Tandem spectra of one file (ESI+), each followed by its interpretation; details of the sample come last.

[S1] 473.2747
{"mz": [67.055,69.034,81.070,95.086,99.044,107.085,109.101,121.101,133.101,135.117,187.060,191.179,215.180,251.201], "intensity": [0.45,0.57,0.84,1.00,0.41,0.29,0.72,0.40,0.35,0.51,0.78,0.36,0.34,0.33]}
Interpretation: Ion formula probably C24H41O9+. Observed at 9.1 min.
Assigned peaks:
  m/z 251.201 C16H27O2+
  m/z 215.180 C16H23+
  m/z 191.179 C14H23+
  m/z 187.060 C8H11O5+
  m/z 135.117 C10H15+
  m/z 133.101 C10H13+
  m/z 121.101 C9H13+
  m/z 109.101 C8H13+
  m/z 107.085 C8H11+
  m/z 99.044 C5H7O2+
  m/z 95.086 C7H11+
  m/z 81.070 C6H9+
  m/z 69.034 C4H5O+
  m/z 67.055 C5H7+

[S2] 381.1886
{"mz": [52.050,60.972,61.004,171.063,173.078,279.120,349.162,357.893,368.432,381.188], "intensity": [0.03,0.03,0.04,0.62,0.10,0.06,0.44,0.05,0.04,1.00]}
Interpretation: Ion formula probably C18H30NaO7+. Observed at 9.3 min.
Assigned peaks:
  m/z 381.188 C18H30NaO7+ (precursor)
  m/z 349.162 C17H26NaO6+
  m/z 279.120 C13H20NaO5+
  m/z 173.078 C6H14NaO4+
  m/z 171.063 C6H12NaO4+

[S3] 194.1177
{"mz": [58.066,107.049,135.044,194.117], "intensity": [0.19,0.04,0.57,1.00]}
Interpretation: Tentatively (4-carboxyphenyl)methyl-trimethylazanium, C[N+](C)(C)Cc1ccc(C(=O)O)cc1 (C11H16NO2, [M]+). Observed at 9.3 min.
Ranked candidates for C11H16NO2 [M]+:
  (4-carboxyphenyl)methyl-trimethylazanium, C[N+](C)(C)Cc1ccc(C(=O)O)cc1, p=58%
  (3-carboxyphenyl)methyl-trimethylazanium, C[N+](C)(C)Cc1cccc(C(=O)O)c1, p=6%
  something else, p=36%
Assigned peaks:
  m/z 194.117 C11H16NO2+ (precursor)
  m/z 135.044 C8H7O2+
  m/z 107.049 C7H7O+
  m/z 58.066 C3H8N+

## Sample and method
Mass spectrometer: Q Exactive
Preparation in this study: Natural product library plates analysed by LC-MS/MS, Q Exactive, positive ionisation mode.
Method: Q Exactive, positive mode
Material: natural product library plate
Study: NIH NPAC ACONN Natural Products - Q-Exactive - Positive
Keywords: Natural Products
